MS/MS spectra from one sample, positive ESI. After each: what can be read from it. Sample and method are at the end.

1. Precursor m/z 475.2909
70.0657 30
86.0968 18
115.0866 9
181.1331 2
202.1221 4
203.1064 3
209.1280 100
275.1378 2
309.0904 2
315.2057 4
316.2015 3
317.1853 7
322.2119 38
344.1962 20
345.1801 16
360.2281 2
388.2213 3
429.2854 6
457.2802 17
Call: Ion formula probably C25H39N4O5+. Estimated probability 0.81. Eluted at 4.2 min.
Annotated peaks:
457.2802 C25H37N4O4+ (loss of H2O)
429.2854 C24H37N4O3+ (loss of CH2O2)
345.1801 C19H25N2O4+
344.1962 C19H26N3O3+
322.2119 C17H28N3O3+
317.1853 C18H25N2O3+
209.1280 C11H17N2O2+
202.1221 C13H16NO+
115.0866 C5H11N2O+
86.0968 C5H12N+
70.0657 C4H8N+

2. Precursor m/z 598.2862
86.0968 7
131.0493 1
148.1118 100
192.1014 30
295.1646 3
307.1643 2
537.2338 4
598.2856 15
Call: Ion formula probably C29H44NO12+. This ion alone may not settle the call. Estimated probability 0.68. Eluted at 4.5 min.
Annotated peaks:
598.2856 C29H44NO12+ (precursor)
192.1014 C11H14NO2+
148.1118 C10H14N+
86.0968 C5H12N+

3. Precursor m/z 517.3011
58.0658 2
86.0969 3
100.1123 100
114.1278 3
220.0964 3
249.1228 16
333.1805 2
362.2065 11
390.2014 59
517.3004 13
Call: Ion formula probably C27H41N4O6+. Estimated probability 0.68. Eluted at 4.1 min.
Annotated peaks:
517.3004 C27H41N4O6+ (precursor)
390.2014 C20H28N3O5+
362.2065 C19H28N3O4+
249.1228 C13H17N2O3+
100.1123 C6H14N+

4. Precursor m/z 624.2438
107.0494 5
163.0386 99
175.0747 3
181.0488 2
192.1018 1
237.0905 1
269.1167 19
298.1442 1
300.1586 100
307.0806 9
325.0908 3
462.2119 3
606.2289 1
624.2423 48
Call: Tentative formulas, best first: C33H38NO11+ (score 0.47, explains 97%); C26H43NO14P+ (score 0.12, explains 100%). Low-mass fragments fit 107.0494 C7H7O+. Eluted at 4.1 min.

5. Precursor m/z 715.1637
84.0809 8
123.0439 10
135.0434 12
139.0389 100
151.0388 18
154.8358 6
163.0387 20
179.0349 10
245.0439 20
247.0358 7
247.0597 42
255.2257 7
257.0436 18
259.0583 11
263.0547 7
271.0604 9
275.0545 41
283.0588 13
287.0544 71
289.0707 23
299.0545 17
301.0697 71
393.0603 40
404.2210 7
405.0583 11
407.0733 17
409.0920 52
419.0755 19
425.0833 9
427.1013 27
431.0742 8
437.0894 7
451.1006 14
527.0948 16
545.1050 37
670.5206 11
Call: Tentative formulas, best first: C30H36O18P+ (score 0.40, explains 100%). Low-mass fragments fit 84.0809 C5H10N+. Eluted at 4.0 min.

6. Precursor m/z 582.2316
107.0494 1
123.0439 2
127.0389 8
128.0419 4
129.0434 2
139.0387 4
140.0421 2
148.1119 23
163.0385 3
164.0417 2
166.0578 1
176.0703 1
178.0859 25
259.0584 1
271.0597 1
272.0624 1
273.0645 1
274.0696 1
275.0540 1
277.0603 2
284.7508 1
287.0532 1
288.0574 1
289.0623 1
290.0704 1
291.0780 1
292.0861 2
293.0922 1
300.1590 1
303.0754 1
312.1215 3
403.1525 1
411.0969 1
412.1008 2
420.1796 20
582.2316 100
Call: [M+H]+ of C31H35NO10; a weak lead is COc1cc2c(cc1O)CCN1C(Cc3ccc(O)cc3)c3cc(OC4OC(CO)C(O)C(O)C4O)c(O)cc3CC21 or something close to it. Likely class: Protoberberine alkaloids and derivatives. Estimated probability 0.52. Eluted at 3.8 min.
Annotated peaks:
582.2316 C31H36NO10+ (precursor)
420.1796 C25H26NO5+
312.1215 C15H20O7+•
178.0859 C10H12NO2+
163.0385 C9H7O3+
148.1119 C10H14N+
139.0387 C7H7O3+
127.0389 C6H7O3+
123.0439 C7H7O2+

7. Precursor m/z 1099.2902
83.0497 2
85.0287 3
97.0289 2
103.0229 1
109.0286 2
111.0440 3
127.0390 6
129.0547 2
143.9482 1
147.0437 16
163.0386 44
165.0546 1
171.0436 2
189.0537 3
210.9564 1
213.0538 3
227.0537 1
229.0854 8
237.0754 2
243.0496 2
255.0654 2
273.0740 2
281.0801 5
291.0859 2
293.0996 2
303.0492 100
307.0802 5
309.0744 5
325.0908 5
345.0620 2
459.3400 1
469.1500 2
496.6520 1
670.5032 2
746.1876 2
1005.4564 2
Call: Ion formula probably C51H55O27+. Estimated probability 0.58. Eluted at 4.4 min.
Structure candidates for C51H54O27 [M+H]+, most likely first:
COc1cc(C(=O)OC2C(O)C(C)OC(OCC3OC(Oc4c(-c5ccc(O)c(O)c5)oc5cc(O)cc(O)c5c4=O)C(OC4OC(CO)C(O)C(O)C4O)C(O)C3O)C2OC(=O)C=Cc2ccc(O)cc2)cc(OC)c1O (in silico), p=0.10
none of these, p=0.90
Annotated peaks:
325.0908 C15H17O8+
309.0744 C18H13O5+
307.0802 C15H15O7+
303.0492 C15H11O7+
281.0801 C17H13O4+
229.0854 C14H13O3+
163.0386 C9H7O3+
147.0437 C9H7O2+
127.0390 C6H7O3+

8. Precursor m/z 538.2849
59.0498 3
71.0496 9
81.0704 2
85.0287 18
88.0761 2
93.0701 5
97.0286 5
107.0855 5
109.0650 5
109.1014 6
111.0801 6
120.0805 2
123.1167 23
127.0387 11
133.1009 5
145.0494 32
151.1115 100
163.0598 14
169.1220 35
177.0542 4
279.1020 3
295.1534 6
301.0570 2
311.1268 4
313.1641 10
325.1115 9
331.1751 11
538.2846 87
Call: C24H44NO12+; most likely C24H40O12 as [M+NH4]+. No structure assigned. Estimated probability 0.87. Eluted at 4.5 min.
Annotated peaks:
538.2846 C24H44NO12+ (precursor)
331.1751 C16H27O7+
325.1115 C12H21O10+
313.1641 C16H25O6+
295.1534 C16H23O5+
177.0542 C10H9O3+
169.1220 C10H17O2+
163.0598 C6H11O5+
151.1115 C10H15O+
145.0494 C6H9O4+
133.1009 C10H13+
127.0387 C6H7O3+
123.1167 C9H15+
111.0801 C7H11O+
109.1014 C8H13+
109.0650 C7H9O+
107.0855 C8H11+
97.0286 C5H5O2+
93.0701 C7H9+
85.0287 C4H5O2+
71.0496 C4H7O+

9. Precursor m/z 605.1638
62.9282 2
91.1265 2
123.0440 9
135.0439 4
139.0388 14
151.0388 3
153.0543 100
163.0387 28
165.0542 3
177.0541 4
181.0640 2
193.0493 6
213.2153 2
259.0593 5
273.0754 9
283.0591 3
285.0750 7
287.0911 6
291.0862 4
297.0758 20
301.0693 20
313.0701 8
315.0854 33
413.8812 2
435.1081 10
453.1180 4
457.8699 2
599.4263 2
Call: C32H29O12+; most likely C32H28O12 as [M+H]+. No structure assigned. Estimated probability 0.89. Eluted at 3.0 min.
Annotated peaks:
435.1081 C24H19O8+
315.0854 C17H15O6+
313.0701 C17H13O6+
297.0758 C17H13O5+
287.0911 C16H15O5+
285.0750 C16H13O5+
273.0754 C15H13O5+
259.0593 C14H11O5+
193.0493 C10H9O4+
163.0387 C9H7O3+
153.0543 C8H9O3+
139.0388 C7H7O3+
135.0439 C8H7O2+
123.0440 C7H7O2+

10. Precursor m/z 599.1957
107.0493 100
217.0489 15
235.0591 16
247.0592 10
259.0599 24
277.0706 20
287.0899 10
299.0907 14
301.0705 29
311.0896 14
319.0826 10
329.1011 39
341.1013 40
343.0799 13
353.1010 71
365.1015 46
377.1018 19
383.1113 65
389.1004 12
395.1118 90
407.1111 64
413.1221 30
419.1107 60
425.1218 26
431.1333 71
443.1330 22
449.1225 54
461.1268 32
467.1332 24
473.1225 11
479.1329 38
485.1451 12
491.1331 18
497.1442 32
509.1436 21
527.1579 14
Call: Likely Phloretin + C-Hex, C-Hex, O=C(CCc1ccc(O)cc1)c1c(O)c(C2OC(CO)C(O)C(O)C2O)c(O)c(C2OC(CO)C(O)C(O)C2O)c1O (C27H34O15, [M+H]+). Likely class: Linear 1,3-diarylpropanoids. Estimated probability 0.75. Eluted at 4.4 min.
Structure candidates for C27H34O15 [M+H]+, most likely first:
Phloretin + C-Hex, C-Hex, O=C(CCc1ccc(O)cc1)c1c(O)c(C2OC(CO)C(O)C(O)C2O)c(O)c(C2OC(CO)C(O)C(O)C2O)c1O, p=0.75
O=C(CCc1cc(C2OC(CO)C(O)C(O)C2O)c(O)c(C2OC(CO)C(O)C(O)C2O)c1)c1c(O)cc(O)cc1O, p=0.04
none of these, p=0.21
Annotated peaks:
527.1579 C27H27O11+ (loss of H8O4)
509.1436 C27H25O10+ (loss of H10O5)
497.1442 C26H25O10+
485.1451 C25H25O10+
479.1329 C26H23O9+
467.1332 C25H23O9+
449.1225 C25H21O8+
431.1333 C22H23O9+
419.1107 C24H19O7+
343.0799 C18H15O7+
341.1013 C19H17O6+
329.1011 C18H17O6+
319.0826 C16H15O7+
301.0705 C16H13O6+
299.0907 C17H15O5+
277.0706 C14H13O6+
259.0599 C14H11O5+
247.0592 C13H11O5+
235.0591 C12H11O5+
217.0489 C12H9O4+
107.0493 C7H7O+ hydroxybenzyl

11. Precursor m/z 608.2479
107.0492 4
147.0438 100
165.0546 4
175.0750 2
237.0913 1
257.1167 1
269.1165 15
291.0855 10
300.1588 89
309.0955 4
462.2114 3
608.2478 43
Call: Tentative formulas, best first: C33H38NO10+ (score 0.22, explains 95%); C31H39NNaO10+ (score 0.18, explains 100%). Eluted at 4.3 min.

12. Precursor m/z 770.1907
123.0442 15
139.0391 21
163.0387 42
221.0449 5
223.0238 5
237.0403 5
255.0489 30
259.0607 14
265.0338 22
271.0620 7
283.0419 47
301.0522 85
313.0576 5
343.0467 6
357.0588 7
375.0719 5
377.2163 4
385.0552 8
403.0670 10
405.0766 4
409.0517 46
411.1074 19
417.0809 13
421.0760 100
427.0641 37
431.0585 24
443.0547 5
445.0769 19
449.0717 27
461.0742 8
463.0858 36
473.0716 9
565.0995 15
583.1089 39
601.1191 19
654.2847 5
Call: Ion formula probably C36H36NO18+. Estimated probability 0.80. Eluted at 3.1 min.
Annotated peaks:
601.1191 C28H25O15+
583.1089 C28H23O14+
565.0995 C28H21O13+
473.0716 C22H17O12+
463.0858 C21H19O12+
449.0717 C20H17O12+
445.0769 C21H17O11+
427.0641 C21H15O10+
421.0760 C19H17O11+
417.0809 C20H17O10+
411.1074 C22H19O8+
403.0670 C19H15O10+
385.0552 C19H13O9+
375.0719 C18H15O9+
343.0467 C17H11O8+
265.0338 C12H9O7+
259.0607 C14H11O5+
255.0489 C11H11O7+
237.0403 C11H9O6+
223.0238 C10H7O6+
221.0449 C11H9O5+
163.0387 C9H7O3+
139.0391 C7H7O3+
123.0442 C7H7O2+

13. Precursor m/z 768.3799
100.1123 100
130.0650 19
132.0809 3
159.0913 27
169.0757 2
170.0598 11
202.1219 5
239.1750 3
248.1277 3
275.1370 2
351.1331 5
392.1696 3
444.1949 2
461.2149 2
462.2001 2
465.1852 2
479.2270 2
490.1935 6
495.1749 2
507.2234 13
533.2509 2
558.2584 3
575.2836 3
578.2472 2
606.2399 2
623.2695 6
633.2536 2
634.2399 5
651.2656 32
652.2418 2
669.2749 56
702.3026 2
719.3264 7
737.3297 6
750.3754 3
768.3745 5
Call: Low-mass fragments fit 159.0913 C10H11N2+, 130.0650 C9H8N+, 100.1123 C6H14N+. Eluted at 4.4 min.

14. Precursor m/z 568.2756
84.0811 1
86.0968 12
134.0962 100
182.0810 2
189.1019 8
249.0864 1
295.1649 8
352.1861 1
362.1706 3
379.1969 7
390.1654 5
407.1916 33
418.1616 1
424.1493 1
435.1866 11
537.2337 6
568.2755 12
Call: Ion formula probably C28H42NO11+. This ion alone may not settle the call. Estimated probability 0.51. Eluted at 4.2 min.
Annotated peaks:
568.2755 C28H42NO11+ (precursor)
537.2337 C27H37O11+ (loss of CH5N)
435.1866 C19H31O11+
407.1916 C18H31O10+
379.1969 C17H31O9+
134.0962 C9H12N+
86.0968 C5H12N+

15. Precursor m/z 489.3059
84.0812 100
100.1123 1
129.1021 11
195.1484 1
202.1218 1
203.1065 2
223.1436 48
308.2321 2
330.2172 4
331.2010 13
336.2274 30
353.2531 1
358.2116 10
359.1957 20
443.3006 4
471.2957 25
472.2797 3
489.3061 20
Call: C26H41N4O5+; most likely C26H40N4O5 as [M+H]+. No structure assigned. Likely class: Carboxylic acids and derivatives. Estimated probability 0.85. Eluted at 4.4 min.
Structure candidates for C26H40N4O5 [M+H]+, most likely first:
CC(C)CC1NC(=O)C(NC(=O)C2CCCN2C)C(C(C)C)Oc2ccc(cc2)C(O)CNC1=O (in silico), p=0.09
CCC(C)C1NC(=O)C(NC(=O)C(N)C(C)(O)CC)C(C(C)C)Oc2ccc(cc2)C=CNC1=O (in silico), p=0.03
none of these, p=0.88
Annotated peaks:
489.3061 C26H41N4O5+ (precursor)
471.2957 C26H39N4O4+ (loss of H2O)
443.3006 C25H39N4O3+ (loss of CH2O2)
359.1957 C20H27N2O4+
358.2116 C20H28N3O3+
336.2274 C18H30N3O3+
331.2010 C19H27N2O3+
330.2172 C19H28N3O2+
223.1436 C12H19N2O2+
129.1021 C6H13N2O+
84.0812 C5H10N+

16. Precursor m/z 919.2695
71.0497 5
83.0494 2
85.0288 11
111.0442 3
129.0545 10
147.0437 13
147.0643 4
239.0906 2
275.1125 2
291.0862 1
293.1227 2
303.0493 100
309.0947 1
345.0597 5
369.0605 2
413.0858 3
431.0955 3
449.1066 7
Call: [M+H]+ of C39H50O25; a weak lead is CC1OC(OCC2OC(OC3C(Oc4c(-c5ccc(O)c(O)c5)oc5cc(OC6OC(C)C(O)C(O)C6O)cc(O)c5c4=O)OC(CO)C(O)C3O)C(O)C(O)C2O)C(O)C(O)C1O or something close to it. Likely class: Flavonoids. Estimated probability 0.53. Eluted at 4.5 min.
Structure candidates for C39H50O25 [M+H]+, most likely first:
CC1OC(OCC2OC(OC3C(Oc4c(-c5ccc(O)c(O)c5)oc5cc(OC6OC(C)C(O)C(O)C6O)cc(O)c5c4=O)OC(CO)C(O)C3O)C(O)C(O)C2O)C(O)C(O)C1O, p=0.14
CC1OC(OCC2OC(Oc3c(-c4ccc(O)c(O)c4)oc4cc(OC5OC(C)C(O)C(O)C5O)cc(O)c4c3=O)C(OC3OC(CO)C(O)C(O)C3O)C(O)C2O)C(O)C(O)C1O, p=0.05
Quercetin 3-(glucosyl-(1->4)-rhamnoside) 7-rutinoside, CC1OC(OCC2OC(Oc3cc(O)c4c(=O)c(OC5OC(C)C(OC6OC(CO)C(O)C(O)C6O)C(O)C5O)c(-c5ccc(O)c(O)c5)oc4c3)C(O)C(O)C2O)C(O)C(O)C1O, p=0.05
CC1OC(Oc2cc(O)c3c(=O)c(OC4OC(COC5OC(C)C(O)C(OC6OC(CO)C(O)C(O)C6O)C5O)C(O)C(O)C4O)c(-c4ccc(O)c(O)c4)oc3c2)C(O)C(O)C1O (in silico), p=0.05
CC1OC(Oc2cc(O)c3c(=O)c(OC4OC(COC5OC(CO)C(O)C(O)C5O)C(O)C(O)C4OC4OC(C)C(O)C(O)C4O)c(-c4ccc(O)c(O)c4)oc3c2)C(O)C(O)C1O (in silico), p=0.05
none of these, p=0.66
Annotated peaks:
449.1066 C21H21O11+
345.0597 C17H13O8+
303.0493 C15H11O7+
147.0437 C9H7O2+
129.0545 C6H9O3+
85.0288 C4H5O2+
71.0497 C4H7O+

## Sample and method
Sample origin: Ceanothus americanus
MS platform: Orbitrap Fusion
Setting: botanical garden, adult live plants
Material: leaf
Study: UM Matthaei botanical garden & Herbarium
Tags: Plant peptides
Repository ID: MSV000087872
